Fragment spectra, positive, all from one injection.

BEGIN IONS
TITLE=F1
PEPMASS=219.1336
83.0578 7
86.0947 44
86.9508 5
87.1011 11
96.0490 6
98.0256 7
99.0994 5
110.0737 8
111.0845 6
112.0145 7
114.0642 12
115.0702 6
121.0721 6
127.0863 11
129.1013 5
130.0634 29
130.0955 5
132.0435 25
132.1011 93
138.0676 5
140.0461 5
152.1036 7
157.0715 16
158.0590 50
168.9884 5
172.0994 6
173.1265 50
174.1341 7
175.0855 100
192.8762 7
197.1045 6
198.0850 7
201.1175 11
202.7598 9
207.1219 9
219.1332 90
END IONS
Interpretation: The ion is C9H19N2O4+. This scan alone may not settle the call. Eluted at 0.5 min.

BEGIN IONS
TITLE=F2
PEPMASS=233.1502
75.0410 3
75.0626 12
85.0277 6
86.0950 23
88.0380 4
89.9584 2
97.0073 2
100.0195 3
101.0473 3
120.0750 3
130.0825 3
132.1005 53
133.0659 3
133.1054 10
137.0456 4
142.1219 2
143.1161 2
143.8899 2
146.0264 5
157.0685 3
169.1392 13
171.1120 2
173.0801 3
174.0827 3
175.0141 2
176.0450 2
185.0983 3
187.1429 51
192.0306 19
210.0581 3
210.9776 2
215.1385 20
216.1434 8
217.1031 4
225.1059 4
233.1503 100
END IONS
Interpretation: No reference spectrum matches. No confident formula. Losses from the precursor: H2O to 215.1385, CH2O2 to 187.1429. By mass alone: 85.0277 C4H5O2+. Eluted at 0.6 min.

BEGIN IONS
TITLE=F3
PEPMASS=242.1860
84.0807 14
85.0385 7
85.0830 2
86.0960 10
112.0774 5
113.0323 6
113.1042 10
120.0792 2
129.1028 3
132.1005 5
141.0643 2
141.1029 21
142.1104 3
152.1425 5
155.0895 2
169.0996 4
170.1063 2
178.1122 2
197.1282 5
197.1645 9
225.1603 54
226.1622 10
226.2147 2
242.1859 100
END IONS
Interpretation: Ion formula probably C12H24N3O2+. This scan alone may not settle the call. Eluted at 0.6 min.

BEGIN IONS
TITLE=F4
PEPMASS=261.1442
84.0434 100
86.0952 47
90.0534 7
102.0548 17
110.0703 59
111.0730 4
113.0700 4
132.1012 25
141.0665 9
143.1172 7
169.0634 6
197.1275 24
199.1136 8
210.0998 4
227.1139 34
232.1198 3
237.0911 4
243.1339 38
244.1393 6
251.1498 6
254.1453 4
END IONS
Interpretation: [M+H]+ of C11H20N2O5; a weak lead is Glu-Leu, CC(C)CC(NC(=O)C(N)CCC(=O)O)C(=O)O or something close to it. Likely class: Carboxylic acids and derivatives. Eluted at 0.6 min.
Ranked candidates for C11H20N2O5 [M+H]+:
  27% Glu-Leu, CC(C)CC(NC(=O)C(N)CCC(=O)O)C(=O)O
  73% none of these
Fragment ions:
  84.0434 = C4H6NO+ (C7H15NO4 lost)
  86.0952 = C5H12N+ (C6H9NO5 lost)
  102.0548 = C4H8NO2+ (C7H13NO3 lost)
  132.1012 = C6H14NO2+ (C5H7NO3 lost)
  143.1172 = C7H15N2O+ (C4H6O4 lost)
  197.1275 = C10H17N2O2+ (CH2O2 + H2O lost)
  227.1139 = C11H17NO4+•
  243.1339 = C11H19N2O4+ (H2O lost)

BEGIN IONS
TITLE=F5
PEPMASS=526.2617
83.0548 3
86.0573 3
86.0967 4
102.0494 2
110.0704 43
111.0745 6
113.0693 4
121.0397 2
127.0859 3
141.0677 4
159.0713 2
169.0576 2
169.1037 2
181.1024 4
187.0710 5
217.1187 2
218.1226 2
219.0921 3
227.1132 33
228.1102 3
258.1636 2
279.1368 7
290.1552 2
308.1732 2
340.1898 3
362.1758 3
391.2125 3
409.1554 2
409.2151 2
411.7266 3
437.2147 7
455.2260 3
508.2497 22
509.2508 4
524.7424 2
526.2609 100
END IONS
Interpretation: Ion formula probably C22H36N7O8+. Eluted at 0.7 min.
Ranked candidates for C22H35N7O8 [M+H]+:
  14% CC(C)CC(NC(=O)CNC(=O)C(N)CCC(=O)O)C(=O)NC(Cc1cnc[nH]1)C(=O)NC(C)C(=O)O
  6% CCC(C)C(NC(=O)C(C)NC(=O)C(Cc1cnc[nH]1)NC(=O)CN)C(=O)NC(CCC(=O)O)C(=O)O
  80% none of these
Fragment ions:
  86.0967 = C5H12N+
  110.0704 = C5H8N3+
  121.0397 = C6H5N2O+
  127.0859 = C6H11N2O+
  217.1187 = C10H13N6+
  218.1226 = C7H16N5O3+
  227.1132 = C9H15N4O3+
  290.1552 = C9H20N7O4+
  308.1732 = C19H22N3O+
  362.1758 = C12H24N7O6+ (C10H12O2 lost)
  508.2497 = C22H34N7O7+ (H2O lost)
  526.2609 = C22H36N7O8+ precursor

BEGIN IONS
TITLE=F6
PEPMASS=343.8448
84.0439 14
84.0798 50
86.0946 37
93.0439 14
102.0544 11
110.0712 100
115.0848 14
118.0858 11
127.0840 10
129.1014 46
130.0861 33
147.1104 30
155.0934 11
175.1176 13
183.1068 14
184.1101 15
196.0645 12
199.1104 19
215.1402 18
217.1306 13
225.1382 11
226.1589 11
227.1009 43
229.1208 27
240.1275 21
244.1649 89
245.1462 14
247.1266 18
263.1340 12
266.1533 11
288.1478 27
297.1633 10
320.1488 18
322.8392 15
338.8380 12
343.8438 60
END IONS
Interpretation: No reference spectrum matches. No confident formula. By mass alone: 130.0861 C6H12NO2+, 118.0858 C5H12NO2+, 102.0544 C4H8NO2+, 93.0439 C5H5N2+, 84.0798 C5H10N+, 84.0439 C4H6NO+. Possible markers: 84.0798 (lysine or pipecolate immonium). Eluted at 0.7 min.

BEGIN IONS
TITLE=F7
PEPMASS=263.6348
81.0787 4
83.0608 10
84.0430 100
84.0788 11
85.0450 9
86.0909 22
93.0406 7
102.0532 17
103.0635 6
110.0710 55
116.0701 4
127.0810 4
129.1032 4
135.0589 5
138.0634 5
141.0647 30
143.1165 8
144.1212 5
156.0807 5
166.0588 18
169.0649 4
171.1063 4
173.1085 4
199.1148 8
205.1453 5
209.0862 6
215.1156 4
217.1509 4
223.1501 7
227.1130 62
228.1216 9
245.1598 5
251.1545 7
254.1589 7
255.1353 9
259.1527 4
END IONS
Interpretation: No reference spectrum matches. No confident formula. Eluted at 0.7 min.

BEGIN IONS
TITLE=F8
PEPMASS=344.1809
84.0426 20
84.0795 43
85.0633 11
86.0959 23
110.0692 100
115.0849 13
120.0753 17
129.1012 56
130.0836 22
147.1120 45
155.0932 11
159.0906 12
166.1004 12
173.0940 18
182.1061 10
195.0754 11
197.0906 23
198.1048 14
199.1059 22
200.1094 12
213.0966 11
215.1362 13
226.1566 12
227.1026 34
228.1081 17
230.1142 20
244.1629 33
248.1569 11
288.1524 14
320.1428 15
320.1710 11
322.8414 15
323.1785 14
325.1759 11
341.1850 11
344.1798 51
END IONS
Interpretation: The ion is C15H26N3O6+. This scan alone may not settle the call. Eluted at 0.7 min.

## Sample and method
Organism listed for the study: Homo sapiens
Acquired on: maXis
Method: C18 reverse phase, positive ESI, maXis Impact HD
Setting: anaerobic
Strain: Bifidobacterium breve JCP7499
Extract: SPE, 100% methanol elution
Medium: reinforced clostridial medium
Material: culture supernatant
Title: HMP cultures full set
Accession: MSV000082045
